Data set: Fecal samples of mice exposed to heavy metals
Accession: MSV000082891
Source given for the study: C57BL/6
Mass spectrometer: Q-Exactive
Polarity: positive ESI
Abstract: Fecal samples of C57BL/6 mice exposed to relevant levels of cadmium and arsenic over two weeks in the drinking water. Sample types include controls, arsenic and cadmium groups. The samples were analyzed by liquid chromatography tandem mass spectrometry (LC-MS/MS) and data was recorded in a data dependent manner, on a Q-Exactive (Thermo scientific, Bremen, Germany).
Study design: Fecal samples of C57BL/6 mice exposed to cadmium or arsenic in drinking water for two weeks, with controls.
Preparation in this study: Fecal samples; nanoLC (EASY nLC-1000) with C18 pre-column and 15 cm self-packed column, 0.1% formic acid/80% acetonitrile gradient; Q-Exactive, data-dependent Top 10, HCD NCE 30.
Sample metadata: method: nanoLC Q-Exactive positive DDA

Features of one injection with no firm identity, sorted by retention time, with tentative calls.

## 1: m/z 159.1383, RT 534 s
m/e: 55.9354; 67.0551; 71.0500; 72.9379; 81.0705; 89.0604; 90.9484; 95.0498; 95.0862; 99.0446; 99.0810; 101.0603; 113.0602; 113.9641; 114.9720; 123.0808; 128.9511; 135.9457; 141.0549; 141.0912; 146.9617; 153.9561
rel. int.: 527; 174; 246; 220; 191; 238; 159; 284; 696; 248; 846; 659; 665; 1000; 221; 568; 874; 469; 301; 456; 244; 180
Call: C9H19O2+; most likely C9H18O2 as [M+H]+. No structure assigned. Some main peaks are unassigned, so the spectrum may be mixed.

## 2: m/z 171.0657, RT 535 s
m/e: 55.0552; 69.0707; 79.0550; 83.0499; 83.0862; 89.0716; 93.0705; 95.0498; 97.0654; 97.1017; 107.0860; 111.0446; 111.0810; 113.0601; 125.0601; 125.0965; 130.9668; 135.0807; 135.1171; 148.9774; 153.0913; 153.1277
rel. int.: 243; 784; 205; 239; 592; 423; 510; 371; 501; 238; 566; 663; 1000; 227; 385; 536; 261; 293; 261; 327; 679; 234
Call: C8H11O4+; most likely C8H10O4 as [M+H]+. No structure assigned.
Peaks:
- 125.0601 C7H9O2+ (CH2O2 lost)
- 113.0601 C6H9O2+ (C2H2O2 lost)
- 111.0446 C6H7O2+ (C2H4O2 lost)
- 97.0654 C6H9O+ (C2H2O3 lost)
- 95.0498 C6H7O+ (C2H4O3 lost)
- 93.0705 C7H9+ (CH2O4 lost)
- 83.0862 C6H11+ (C2O4 lost)
- 83.0499 C5H7O+ (C3H4O3 lost)
- 79.0550 C6H7+ (C2H4O4 lost)
- 69.0707 C5H9+
- 55.0552 C4H7+

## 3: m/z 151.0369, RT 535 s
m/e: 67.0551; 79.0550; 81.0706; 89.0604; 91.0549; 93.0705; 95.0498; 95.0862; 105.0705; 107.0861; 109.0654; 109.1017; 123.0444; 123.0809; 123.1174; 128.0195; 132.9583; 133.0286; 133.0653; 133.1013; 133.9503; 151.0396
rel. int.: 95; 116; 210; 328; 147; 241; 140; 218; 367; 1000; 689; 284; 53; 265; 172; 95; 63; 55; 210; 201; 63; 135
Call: Tentative composition C8H7O3+. Some main peaks are unassigned, so the spectrum may be mixed.

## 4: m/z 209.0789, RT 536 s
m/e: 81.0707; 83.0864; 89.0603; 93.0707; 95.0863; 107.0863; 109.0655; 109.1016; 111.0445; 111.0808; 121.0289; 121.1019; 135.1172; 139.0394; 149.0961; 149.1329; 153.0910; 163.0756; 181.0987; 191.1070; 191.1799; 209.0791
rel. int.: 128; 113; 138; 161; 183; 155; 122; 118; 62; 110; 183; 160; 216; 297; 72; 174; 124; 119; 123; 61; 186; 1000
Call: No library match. No confident formula. By mass alone: 109.1016 C8H13+, 109.0655 C7H9O+, 107.0863 C8H11+, 95.0863 C7H11+, 93.0707 C7H9+, 89.0603 C4H9O2+, 83.0864 C6H11+, 81.0707 C6H9+.

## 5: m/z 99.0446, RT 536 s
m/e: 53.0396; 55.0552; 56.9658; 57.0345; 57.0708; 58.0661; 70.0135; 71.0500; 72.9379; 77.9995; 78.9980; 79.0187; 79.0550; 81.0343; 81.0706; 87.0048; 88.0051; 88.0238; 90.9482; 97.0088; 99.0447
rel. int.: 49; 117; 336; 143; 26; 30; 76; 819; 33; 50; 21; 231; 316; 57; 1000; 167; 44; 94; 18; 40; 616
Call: Tentative composition C5H7O2+.

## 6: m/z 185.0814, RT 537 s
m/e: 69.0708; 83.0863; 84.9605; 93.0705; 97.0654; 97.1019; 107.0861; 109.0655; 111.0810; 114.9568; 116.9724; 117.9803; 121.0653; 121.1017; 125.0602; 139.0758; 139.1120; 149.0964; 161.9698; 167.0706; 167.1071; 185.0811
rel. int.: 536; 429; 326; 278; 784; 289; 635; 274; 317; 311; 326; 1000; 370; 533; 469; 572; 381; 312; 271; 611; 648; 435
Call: The ion is C9H13O4+.
Peaks:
- 185.0811 C9H13O4+ (precursor)
- 167.0706 C9H11O3+ (H2O lost)
- 139.0758 C8H11O2+ (CH2O2 lost)
- 125.0602 C7H9O2+ (C2H4O2 lost)
- 121.0653 C8H9O+ (CH2O2 + H2O lost)
- 111.0810 C7H11O+ (C2H2O3 lost)
- 109.0655 C7H9O+ (C2H4O3 lost)
- 107.0861 C8H11+ (CH2O4 lost)
- 97.1019 C7H13+ (C2O4 lost)
- 97.0654 C6H9O+ (C3H4O3 lost)
- 93.0705 C7H9+ (C2H4O4 lost)
- 83.0863 C6H11+
- 69.0708 C5H9+

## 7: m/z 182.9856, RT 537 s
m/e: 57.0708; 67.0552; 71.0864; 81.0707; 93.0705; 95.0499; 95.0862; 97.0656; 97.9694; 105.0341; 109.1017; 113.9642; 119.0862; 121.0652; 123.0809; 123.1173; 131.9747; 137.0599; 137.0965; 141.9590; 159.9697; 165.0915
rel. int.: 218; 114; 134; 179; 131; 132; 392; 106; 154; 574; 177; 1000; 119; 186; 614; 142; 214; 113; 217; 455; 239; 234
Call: Reads as inorganic or metal-containing ion. This scan alone may not settle the call.

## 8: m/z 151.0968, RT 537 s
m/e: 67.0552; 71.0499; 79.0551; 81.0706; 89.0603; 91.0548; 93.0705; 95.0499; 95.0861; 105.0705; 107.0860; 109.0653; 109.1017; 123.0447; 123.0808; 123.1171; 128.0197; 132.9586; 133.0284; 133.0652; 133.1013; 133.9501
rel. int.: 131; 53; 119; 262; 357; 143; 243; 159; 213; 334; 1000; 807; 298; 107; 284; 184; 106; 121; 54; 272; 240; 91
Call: C6H15O4+; most likely C6H14O4 as [M+H]+. No structure assigned. Some main peaks are unassigned, so the spectrum may be mixed.

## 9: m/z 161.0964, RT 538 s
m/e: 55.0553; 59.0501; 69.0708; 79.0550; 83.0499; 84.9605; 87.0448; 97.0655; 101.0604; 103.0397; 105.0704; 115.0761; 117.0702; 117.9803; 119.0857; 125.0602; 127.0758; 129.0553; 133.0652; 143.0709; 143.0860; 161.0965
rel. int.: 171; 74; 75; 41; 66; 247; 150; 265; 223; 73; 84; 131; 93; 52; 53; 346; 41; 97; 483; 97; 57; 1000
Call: Tentative composition C11H13O+.
Peaks:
- 161.0965 C11H13O+ (precursor)
- 143.0860 C11H11+ (H2O lost)
- 133.0652 C9H9O+ (C2H4 lost)
- 119.0857 C9H11+ (C2H2O lost)
- 117.0702 C9H9+ (C2H4O lost)
- 105.0704 C8H9+ (C3H4O lost)
- 97.0655 C6H9O+ (C5H4 lost)
- 83.0499 C5H7O+ (C6H6 lost)
- 79.0550 C6H7+ (C5H6O lost)
- 69.0708 C5H9+ (C6H4O lost)
- 59.0501 C3H7O+
- 55.0553 C4H7+

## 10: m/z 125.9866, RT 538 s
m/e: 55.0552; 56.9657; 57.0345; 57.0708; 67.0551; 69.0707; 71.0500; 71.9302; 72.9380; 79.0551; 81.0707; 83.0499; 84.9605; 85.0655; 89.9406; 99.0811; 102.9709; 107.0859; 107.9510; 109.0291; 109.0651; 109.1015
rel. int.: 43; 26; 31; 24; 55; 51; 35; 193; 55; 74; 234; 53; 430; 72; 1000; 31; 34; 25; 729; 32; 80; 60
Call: Reads as inorganic or metal-containing ion.

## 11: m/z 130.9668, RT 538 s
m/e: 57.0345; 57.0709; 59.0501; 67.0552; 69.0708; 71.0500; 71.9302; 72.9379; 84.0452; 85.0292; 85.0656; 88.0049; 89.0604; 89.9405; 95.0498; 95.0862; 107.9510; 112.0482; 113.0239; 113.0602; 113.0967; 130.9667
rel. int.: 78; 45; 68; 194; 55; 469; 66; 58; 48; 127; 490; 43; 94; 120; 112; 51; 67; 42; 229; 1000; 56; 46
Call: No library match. No confident formula.

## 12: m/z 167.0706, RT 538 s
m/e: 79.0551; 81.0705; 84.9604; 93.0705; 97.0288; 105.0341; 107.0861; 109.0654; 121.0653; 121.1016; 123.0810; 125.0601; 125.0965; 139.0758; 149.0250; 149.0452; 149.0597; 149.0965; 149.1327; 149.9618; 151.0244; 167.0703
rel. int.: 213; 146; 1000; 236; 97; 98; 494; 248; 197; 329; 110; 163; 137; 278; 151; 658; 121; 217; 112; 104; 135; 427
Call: C9H11O3+; most likely C9H10O3 as [M+H]+. No structure assigned.

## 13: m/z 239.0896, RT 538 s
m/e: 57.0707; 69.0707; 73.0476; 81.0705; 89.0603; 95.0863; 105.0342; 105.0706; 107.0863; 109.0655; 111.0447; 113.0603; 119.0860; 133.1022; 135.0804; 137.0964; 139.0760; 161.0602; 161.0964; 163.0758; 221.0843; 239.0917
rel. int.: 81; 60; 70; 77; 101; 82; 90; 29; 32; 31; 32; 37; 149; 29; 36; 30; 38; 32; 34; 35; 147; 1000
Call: Tentative composition C10H16NaO5+.
Peaks:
- 239.0917 C10H16NaO5+ (precursor)
- 163.0758 C10H11O2+ (H5NaO3 lost)
- 161.0602 C10H9O2+ (H7NaO3 lost)
- 139.0760 C8H11O2+
- 137.0964 C9H13O+
- 135.0804 C9H11O+
- 119.0860 C9H11+
- 113.0603 C6H9O2+
- 111.0447 C6H7O2+
- 109.0655 C7H9O+
- 107.0863 C8H11+
- 105.0706 C8H9+
- 105.0342 C7H5O+
- 95.0863 C7H11+
- 89.0603 C4H9O2+
- 81.0705 C6H9+
- 69.0707 C5H9+
- 57.0707 C4H9+

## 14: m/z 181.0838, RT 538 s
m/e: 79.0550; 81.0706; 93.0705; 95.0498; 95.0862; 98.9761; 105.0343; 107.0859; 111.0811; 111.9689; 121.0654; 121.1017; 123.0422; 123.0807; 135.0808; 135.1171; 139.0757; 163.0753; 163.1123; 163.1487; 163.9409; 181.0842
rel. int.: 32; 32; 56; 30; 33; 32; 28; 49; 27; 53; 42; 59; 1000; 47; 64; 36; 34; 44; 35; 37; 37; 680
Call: Tentative composition C8H14NaO3+.
Chance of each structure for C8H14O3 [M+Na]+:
- 27% 1-hydroxypropyl 2-methylbut-2-enoate, CC=C(C)C(=O)OC(O)CC
- 12% 1-hydroxypropyl 3-methylbut-2-enoate, CCC(O)OC(=O)C=C(C)C
- 61% something else
Peaks:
- 181.0842 C8H14NaO3+ (precursor)
- 123.0422 C5H8NaO2+ (C3H6O lost)
- 121.0654 C8H9O+ (H5NaO2 lost)
- 107.0859 C8H11+ (H3NaO3 lost)
- 93.0705 C7H9+ (CH5NaO3 lost)

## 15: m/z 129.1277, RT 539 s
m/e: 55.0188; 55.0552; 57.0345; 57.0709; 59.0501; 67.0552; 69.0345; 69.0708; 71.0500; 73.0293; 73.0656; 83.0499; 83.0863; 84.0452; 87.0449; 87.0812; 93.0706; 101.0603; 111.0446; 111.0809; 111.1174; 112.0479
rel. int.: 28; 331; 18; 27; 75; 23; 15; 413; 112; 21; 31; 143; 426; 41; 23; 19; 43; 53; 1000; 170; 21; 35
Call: C8H17O+; most likely C8H16O as [M+H]+. No structure assigned. Some main peaks are unassigned, so the spectrum may be mixed.

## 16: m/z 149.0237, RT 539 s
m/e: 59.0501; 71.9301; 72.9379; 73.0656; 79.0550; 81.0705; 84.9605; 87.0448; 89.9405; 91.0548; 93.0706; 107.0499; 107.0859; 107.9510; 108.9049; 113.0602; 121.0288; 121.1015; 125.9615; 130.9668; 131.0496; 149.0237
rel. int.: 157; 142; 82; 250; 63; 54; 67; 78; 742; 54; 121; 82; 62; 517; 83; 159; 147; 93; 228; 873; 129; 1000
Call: Tentative composition C8H5O3+. Some main peaks are unassigned, so the spectrum may be mixed.

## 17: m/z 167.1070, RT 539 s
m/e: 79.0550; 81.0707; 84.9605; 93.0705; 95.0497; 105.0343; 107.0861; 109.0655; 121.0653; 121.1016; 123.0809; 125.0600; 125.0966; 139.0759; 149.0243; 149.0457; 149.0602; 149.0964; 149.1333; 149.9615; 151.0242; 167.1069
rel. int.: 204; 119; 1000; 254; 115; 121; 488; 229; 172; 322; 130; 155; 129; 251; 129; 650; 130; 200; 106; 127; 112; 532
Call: C10H15O2+; most likely C10H14O2 as [M+H]+. No structure assigned.
Peaks:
- 167.1069 C10H15O2+ (precursor)
- 149.0964 C10H13O+ (H2O lost)
- 139.0759 C8H11O2+ (C2H4 lost)
- 125.0966 C8H13O+ (C2H2O lost)
- 125.0600 C7H9O2+ (C3H6 lost)
- 121.1016 C9H13+ (CH2O2 lost)
- 121.0653 C8H9O+ (C2H6O lost)
- 109.0655 C7H9O+ (C3H6O lost)
- 107.0861 C8H11+ (C2H4O2 lost)
- 105.0343 C7H5O+ (C3H10O lost)
- 95.0497 C6H7O+ (C4H8O lost)
- 93.0705 C7H9+ (C3H6O2 lost)
- 81.0707 C6H9+ (C4H6O2 lost)
- 79.0550 C6H7+ (C4H8O2 lost)

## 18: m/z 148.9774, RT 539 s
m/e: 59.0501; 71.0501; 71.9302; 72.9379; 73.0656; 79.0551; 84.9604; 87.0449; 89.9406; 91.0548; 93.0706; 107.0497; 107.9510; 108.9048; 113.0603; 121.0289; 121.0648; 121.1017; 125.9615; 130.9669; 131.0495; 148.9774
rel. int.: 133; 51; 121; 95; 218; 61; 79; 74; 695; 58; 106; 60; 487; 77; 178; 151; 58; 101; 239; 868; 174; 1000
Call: Probably not a sample metabolite as such: iron adduct ion, FeC2H7NO3+.

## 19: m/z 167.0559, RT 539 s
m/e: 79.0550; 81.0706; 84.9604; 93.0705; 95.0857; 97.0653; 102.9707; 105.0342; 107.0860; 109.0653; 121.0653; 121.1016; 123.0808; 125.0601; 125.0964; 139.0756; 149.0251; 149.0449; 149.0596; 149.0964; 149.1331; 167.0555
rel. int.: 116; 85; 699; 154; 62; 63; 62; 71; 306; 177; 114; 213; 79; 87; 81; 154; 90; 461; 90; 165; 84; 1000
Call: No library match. No confident formula. Losses from the precursor: H2O to 149.0449.

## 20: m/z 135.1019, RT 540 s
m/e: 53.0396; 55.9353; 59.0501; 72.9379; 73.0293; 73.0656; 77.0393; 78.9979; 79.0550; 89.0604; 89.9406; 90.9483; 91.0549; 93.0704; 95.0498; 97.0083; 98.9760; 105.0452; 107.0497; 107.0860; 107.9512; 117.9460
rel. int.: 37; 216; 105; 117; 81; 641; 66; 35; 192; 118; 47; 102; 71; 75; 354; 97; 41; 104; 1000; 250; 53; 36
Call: C6H15O3+; most likely C6H14O3 as [M+H]+. No structure assigned. Some main peaks are unassigned, so the spectrum may be mixed.

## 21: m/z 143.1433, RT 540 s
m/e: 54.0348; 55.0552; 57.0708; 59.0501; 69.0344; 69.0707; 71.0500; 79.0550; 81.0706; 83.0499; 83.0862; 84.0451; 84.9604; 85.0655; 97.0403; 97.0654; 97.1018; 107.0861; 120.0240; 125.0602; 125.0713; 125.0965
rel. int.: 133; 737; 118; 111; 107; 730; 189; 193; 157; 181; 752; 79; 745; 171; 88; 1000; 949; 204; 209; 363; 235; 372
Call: C9H19O+; most likely C9H18O as [M+H]+. No structure assigned.
Peaks:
- 97.1018 C7H13+ (C2H6O lost)
- 85.0655 C5H9O+ (C4H10 lost)
- 83.0862 C6H11+ (C3H8O lost)
- 81.0706 C6H9+ (C3H10O lost)
- 71.0500 C4H7O+ (C5H12 lost)
- 69.0707 C5H9+ (C4H10O lost)
- 59.0501 C3H7O+ (C6H12 lost)
- 57.0708 C4H9+ (C5H10O lost)
- 55.0552 C4H7+ (C5H12O lost)

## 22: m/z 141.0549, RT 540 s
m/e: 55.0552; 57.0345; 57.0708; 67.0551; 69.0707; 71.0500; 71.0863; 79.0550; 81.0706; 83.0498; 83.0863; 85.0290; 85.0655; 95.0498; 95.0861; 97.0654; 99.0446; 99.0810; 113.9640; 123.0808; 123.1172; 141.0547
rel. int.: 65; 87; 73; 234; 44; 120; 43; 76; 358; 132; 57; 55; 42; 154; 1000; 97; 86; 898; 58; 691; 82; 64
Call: The ion is C7H9O3+. Some main peaks are unassigned, so the spectrum may be mixed.
